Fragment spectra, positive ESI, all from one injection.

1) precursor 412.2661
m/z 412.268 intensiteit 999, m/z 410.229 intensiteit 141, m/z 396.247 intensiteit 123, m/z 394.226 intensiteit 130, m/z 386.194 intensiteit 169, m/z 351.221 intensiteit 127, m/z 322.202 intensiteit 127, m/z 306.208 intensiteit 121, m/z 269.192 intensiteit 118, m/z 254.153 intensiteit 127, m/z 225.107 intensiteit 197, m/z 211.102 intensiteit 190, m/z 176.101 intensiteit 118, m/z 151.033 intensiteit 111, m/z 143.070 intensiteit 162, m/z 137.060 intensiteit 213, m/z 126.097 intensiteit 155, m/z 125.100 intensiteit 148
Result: Best ion formula, uncertain: C20H39NNaO6+. This ion alone may not settle the call. Eluted at 3.9 min.

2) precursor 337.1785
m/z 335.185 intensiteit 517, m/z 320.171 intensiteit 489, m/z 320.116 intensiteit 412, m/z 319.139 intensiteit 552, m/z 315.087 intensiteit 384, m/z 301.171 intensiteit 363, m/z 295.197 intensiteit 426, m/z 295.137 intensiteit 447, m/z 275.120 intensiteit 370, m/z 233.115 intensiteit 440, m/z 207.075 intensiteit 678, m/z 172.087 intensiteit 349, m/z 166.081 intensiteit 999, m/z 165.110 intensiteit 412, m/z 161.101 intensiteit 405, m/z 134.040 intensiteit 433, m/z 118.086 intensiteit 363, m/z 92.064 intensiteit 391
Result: Low-mass fragments fit 118.086 C5H12NO2+. Eluted at 3.2 min.

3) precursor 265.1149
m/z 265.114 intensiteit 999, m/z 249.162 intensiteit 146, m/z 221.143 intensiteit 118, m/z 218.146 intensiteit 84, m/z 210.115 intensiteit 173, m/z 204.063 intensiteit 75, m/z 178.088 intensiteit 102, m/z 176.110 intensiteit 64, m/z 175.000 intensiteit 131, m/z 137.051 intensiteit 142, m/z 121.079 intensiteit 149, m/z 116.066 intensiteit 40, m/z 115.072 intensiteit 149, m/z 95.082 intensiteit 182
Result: Ion formula C11H18N2NaO4+; adduct and structure open. This ion alone may not settle the call. Eluted at 2.3 min.

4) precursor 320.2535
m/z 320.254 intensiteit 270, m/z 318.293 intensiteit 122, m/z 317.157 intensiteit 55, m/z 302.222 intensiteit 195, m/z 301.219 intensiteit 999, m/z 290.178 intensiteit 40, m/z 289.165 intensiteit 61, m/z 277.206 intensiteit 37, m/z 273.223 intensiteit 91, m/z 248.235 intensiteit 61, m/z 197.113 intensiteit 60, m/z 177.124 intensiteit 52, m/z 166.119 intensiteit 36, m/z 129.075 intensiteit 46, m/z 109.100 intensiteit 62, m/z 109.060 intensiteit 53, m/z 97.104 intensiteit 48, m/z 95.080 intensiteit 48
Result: Best ion formula, uncertain: C18H35NNaO2+. This ion alone may not settle the call. Some main peaks are unassigned, so the spectrum may be mixed. Eluted at 5.4 min.

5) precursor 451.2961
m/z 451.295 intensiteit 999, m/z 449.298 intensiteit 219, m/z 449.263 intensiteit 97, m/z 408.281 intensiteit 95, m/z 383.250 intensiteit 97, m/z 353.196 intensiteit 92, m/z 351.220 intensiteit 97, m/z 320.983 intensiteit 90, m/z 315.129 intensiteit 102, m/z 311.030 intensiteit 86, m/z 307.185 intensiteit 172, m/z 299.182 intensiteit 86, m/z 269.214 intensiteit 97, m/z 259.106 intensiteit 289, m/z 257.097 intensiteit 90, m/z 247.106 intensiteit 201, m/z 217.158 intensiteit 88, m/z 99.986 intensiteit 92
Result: Not annotated. Eluted at 5.5 min.

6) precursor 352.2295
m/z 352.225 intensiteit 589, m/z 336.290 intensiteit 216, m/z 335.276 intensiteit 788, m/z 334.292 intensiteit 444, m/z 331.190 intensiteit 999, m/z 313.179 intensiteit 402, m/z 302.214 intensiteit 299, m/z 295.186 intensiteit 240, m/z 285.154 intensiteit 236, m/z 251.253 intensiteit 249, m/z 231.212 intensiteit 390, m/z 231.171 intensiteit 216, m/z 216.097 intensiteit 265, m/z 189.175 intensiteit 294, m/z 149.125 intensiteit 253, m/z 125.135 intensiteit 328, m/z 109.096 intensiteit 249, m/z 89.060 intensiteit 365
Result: Low-mass fragments fit 89.060 C4H9O2+. Often a marker: 89.060 (polyethylene glycol unit); isomers are possible. Eluted at 5.7 min.

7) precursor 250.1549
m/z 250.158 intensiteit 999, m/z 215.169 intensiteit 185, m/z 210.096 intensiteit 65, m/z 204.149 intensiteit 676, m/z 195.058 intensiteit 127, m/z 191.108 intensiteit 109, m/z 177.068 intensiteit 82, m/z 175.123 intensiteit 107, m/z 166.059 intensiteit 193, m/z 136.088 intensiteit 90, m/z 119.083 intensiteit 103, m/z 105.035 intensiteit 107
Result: Tentative formulas, best first: C13H20N3O2+ (35% of fragment height). Neutral losses: CH2O2 to 204.149, C2H5NO2 to 175.123. Eluted at 4.4 min.

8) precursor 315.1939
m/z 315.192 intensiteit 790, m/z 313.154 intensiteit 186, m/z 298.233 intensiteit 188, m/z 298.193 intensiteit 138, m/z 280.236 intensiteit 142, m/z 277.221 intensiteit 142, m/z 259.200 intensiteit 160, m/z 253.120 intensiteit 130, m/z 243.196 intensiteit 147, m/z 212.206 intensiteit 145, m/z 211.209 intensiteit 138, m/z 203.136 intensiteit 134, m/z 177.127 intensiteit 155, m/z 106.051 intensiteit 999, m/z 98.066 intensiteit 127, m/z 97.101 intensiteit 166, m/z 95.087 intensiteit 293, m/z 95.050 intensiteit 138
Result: Ion formula C20H27O3+; adduct and structure open. This ion alone may not settle the call. Some main peaks are unassigned, so the spectrum may be mixed. Eluted at 5.3 min.

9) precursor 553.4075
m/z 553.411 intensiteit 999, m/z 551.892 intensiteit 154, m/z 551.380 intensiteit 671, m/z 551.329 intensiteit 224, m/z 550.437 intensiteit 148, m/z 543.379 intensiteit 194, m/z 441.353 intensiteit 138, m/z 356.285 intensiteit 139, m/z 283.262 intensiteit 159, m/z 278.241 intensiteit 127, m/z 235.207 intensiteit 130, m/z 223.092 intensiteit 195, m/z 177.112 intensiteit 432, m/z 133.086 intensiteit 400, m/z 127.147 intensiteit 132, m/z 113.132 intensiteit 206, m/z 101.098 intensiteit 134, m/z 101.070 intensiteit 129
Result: Low-mass fragments fit 127.147 C9H19+, 113.132 C8H17+, 101.070 C4H9N2O+. Eluted at 8.3 min.

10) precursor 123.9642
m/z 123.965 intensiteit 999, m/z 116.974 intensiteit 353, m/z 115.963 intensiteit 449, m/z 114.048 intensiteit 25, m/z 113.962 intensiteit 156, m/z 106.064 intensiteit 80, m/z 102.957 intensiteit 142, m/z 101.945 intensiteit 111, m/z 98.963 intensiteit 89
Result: Reads as inorganic or metal-containing ion. Estimated probability 0.80. Eluted at 10.0 min.

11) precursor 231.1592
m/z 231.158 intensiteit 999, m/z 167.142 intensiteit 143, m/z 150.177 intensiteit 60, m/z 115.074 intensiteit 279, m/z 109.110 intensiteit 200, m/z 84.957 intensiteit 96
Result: Best ion formula, uncertain: C12H23O4+. This ion alone may not settle the call. Eluted at 4.3 min.

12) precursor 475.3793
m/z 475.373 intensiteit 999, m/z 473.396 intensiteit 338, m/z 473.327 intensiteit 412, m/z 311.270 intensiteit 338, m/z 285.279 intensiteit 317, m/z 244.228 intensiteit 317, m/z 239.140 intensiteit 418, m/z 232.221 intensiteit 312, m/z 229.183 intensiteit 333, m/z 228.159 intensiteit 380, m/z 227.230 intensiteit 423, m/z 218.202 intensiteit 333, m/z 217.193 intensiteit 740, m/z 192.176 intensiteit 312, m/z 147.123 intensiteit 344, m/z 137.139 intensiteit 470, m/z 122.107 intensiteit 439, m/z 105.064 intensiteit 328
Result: Best ion formula, uncertain: C30H51O4+. Some main peaks are unassigned, so the spectrum may be mixed. Eluted at 8.3 min.

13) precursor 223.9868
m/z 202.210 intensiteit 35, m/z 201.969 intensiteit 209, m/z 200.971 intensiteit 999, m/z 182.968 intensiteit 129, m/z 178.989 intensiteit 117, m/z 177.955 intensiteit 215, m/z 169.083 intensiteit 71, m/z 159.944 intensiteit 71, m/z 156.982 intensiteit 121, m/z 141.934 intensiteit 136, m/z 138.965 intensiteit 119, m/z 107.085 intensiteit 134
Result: Reads as inorganic or metal-containing ion. A better scan would help confirm this. Estimated probability 0.77. Eluted at 9.9 min.

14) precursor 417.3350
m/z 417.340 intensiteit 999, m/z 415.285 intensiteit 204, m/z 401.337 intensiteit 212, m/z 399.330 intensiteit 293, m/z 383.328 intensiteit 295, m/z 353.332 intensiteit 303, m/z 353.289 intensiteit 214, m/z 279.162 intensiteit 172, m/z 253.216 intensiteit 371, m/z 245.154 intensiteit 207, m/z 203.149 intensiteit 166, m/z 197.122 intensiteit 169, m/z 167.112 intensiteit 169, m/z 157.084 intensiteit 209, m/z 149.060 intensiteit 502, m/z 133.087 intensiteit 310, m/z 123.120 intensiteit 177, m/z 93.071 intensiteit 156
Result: Tentative formulas, best first: C27H45O3+ (35% of fragment height). Eluted at 7.9 min.

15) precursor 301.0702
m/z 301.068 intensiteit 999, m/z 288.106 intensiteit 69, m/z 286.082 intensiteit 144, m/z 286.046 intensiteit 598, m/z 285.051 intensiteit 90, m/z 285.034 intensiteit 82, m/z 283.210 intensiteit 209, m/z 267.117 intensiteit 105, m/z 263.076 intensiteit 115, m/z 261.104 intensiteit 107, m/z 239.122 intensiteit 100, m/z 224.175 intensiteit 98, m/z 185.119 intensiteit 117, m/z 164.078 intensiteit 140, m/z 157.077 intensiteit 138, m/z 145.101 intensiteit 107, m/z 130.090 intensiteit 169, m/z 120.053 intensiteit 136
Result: Best ion formula, uncertain: C16H13O6+. Eluted at 4.1 min.

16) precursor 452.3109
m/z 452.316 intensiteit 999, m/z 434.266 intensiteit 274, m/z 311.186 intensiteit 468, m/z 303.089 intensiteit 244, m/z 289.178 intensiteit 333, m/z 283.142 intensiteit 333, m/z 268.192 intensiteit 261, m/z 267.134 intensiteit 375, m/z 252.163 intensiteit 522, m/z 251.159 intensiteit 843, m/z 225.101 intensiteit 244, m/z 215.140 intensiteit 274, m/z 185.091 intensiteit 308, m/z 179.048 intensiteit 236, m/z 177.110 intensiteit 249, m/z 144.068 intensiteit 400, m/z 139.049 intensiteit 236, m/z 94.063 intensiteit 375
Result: Tentative formulas, best first: C24H42N3O5+ (71% of fragment height). Eluted at 3.9 min.

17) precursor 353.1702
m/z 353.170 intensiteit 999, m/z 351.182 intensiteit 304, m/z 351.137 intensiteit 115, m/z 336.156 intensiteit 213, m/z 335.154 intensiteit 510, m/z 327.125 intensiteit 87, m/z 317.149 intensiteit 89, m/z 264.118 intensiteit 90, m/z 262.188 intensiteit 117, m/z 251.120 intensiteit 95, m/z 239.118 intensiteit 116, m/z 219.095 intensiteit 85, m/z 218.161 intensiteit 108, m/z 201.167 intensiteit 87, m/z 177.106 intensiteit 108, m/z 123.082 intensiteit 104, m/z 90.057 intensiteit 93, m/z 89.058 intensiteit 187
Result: Neutral losses: 2 H2O to 317.149. Low-mass fragments fit 89.058 C4H9O2+. Often a marker: 89.058 (polyethylene glycol unit); isomers are possible. Eluted at 3.0 min.

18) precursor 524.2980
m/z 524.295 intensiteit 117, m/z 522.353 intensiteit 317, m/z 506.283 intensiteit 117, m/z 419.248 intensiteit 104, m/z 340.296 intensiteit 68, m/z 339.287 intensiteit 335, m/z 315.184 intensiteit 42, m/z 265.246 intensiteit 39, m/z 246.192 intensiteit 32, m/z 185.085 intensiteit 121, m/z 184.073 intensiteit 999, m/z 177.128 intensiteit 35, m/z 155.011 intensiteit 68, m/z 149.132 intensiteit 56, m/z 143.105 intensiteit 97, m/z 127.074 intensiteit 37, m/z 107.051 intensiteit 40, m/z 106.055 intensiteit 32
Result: A weak lead: LPS 18:1, C24H46NO9P, [M+H]+. Estimated probability 0.58. Eluted at 5.9 min.
Assigned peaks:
149.132 C11H17+
184.073 C5H15NO4P+
339.287 C21H39O3+
506.283 C24H45NO8P+ loss of H2O
524.295 C24H47NO9P+ (precursor)

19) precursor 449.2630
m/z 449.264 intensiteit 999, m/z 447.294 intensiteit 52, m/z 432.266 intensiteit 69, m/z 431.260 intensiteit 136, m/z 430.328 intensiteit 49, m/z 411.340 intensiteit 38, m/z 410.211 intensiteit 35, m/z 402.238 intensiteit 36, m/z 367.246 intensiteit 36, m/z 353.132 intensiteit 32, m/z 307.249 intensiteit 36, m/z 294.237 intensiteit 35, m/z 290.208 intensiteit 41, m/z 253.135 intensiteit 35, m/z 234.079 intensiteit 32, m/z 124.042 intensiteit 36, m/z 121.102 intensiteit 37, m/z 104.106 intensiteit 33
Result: Low-mass fragments fit 121.102 C9H13+, 104.106 C5H14NO+. Often a marker: 104.106 (choline); isomers are possible. Eluted at 4.8 min.

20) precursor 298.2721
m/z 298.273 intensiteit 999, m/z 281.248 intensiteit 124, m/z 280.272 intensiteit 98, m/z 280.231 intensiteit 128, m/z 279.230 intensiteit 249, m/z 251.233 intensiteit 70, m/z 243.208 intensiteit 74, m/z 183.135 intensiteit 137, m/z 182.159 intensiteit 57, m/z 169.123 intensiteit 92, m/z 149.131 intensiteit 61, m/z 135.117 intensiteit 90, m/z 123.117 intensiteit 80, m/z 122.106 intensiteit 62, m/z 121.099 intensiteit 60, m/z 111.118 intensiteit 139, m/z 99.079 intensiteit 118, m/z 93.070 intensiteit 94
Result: Best ion formula, uncertain: C18H36NO2+. Eluted at 6.4 min.

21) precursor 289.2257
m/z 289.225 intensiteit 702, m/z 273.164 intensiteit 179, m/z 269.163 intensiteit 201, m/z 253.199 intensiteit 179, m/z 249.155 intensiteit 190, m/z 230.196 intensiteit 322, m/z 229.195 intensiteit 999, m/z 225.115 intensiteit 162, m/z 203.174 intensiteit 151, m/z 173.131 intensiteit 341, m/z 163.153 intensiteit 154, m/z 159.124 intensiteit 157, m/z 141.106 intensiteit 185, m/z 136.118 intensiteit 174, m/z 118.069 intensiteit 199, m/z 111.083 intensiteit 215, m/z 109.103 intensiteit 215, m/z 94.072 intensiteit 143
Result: Best ion formula, uncertain: C18H29N2O+. A better scan would help confirm this. Some main peaks are unassigned, so the spectrum may be mixed. Eluted at 4.4 min.

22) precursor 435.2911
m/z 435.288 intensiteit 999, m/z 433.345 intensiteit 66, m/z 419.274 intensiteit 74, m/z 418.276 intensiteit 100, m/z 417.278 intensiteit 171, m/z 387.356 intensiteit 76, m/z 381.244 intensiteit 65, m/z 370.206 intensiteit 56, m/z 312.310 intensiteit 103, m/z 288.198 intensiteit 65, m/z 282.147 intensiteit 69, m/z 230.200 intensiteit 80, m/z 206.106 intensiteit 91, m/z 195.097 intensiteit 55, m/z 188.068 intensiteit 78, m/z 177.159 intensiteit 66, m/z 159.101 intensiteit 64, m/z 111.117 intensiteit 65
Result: Neutral losses: H2O to 417.278. Low-mass fragments fit 111.117 C8H15+. Eluted at 5.7 min.

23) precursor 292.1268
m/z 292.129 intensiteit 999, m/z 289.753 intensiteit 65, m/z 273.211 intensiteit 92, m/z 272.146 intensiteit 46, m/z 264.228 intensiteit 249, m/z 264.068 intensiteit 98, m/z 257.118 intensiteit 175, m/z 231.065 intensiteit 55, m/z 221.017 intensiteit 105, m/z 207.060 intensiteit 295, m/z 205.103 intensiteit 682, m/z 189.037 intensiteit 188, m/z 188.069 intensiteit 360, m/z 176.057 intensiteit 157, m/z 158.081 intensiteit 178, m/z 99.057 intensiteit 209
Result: Best ion formula, uncertain: C14H18N3O4+. A better scan would help confirm this. Eluted at 1.9 min.

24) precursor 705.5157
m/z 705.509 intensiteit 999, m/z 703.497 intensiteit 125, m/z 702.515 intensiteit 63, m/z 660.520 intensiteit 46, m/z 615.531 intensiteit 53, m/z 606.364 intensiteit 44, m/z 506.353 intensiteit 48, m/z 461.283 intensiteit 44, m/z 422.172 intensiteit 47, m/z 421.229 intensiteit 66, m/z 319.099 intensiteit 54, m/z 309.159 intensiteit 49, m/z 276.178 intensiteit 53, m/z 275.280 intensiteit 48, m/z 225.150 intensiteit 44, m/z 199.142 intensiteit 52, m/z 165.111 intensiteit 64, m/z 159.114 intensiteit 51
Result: Best ion formula, uncertain: C36H74NaO11+. This ion alone may not settle the call. Eluted at 7.9 min.

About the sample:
Source: Homo sapiens
Acquired on: maXis
Preparation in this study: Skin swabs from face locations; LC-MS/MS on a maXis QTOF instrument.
Sample: material: facial skin swab; time: day 14, 4 hours after use; treatment: Colgate facial cleanser
Dataset: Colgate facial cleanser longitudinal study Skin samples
Tags: Facial cleanser, skin, temporal
